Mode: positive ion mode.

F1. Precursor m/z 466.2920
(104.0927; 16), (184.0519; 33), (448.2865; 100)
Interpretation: A weak lead: LPC 14:1, C22H44NO7P, [M+H]+. This scan alone may not settle the call. Estimated probability 0.62. Elutes at 309 s.
Fragment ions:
m/z 448.2865 C22H43NO6P+ loss of H2O

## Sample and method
Source: Homo sapiens
Acquired on: LTQ Velos ETD
Study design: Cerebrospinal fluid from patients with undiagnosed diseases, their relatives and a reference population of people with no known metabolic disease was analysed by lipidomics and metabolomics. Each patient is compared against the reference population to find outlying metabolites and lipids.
Method: LC-MS/MS lipidomics, positive mode
Material: cerebrospinal fluid
Clinical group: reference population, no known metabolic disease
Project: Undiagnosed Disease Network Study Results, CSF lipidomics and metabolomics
